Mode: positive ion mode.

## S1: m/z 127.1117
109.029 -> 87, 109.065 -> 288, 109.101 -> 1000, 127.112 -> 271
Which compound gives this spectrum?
By mass alone: 109.101 C8H13+. RT 3 s.

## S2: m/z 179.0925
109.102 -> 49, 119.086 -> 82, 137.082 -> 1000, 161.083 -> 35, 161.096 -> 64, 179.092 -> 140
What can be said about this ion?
By mass alone: 137.082 C6H9N4+, 119.086 C9H11+. RT 3 s.

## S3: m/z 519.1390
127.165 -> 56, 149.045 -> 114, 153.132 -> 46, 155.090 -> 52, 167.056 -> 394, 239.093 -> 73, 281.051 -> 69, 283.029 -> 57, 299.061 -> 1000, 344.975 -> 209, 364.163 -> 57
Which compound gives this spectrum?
Likely siloxane background ion. (p = 0.95). RT 3 s.

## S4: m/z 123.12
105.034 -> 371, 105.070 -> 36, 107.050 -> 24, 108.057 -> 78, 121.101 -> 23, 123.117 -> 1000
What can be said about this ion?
Unassigned. RT 4 s.

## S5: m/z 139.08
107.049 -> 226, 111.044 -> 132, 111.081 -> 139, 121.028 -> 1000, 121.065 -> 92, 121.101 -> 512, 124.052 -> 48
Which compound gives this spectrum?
Unknown. RT 5 s.

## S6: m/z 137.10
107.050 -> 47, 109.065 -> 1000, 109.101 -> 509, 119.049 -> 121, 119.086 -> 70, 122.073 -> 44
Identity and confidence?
No confident match or formula. RT 6 s.

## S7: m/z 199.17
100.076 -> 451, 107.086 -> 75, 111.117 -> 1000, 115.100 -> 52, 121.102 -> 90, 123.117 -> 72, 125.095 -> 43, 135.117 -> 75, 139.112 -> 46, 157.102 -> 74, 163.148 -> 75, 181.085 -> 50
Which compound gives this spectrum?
By mass alone: 123.117 C9H15+, 111.117 C8H15+. RT 8 s.

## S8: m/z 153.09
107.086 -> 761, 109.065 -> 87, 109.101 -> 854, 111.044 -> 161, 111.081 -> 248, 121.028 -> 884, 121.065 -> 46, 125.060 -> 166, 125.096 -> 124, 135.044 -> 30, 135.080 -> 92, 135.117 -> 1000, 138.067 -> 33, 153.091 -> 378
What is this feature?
By mass alone: 135.080 C9H11O+, 125.096 C8H13O+, 125.060 C7H9O2+, 111.081 C7H11O+, 111.044 C6H7O2+, 109.101 C8H13+, 109.065 C7H9O+, 107.086 C8H11+. RT 8 s.

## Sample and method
The study covers: Homo sapiens, Felis catus
Instrument: qExactive
Study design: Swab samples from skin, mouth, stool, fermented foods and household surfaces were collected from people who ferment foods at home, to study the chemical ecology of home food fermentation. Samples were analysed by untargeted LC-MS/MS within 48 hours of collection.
Extract: 70% methanol swab extract
Method: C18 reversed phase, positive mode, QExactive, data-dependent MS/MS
Dataset: Fermentation Festival Samples GNPS
MassIVE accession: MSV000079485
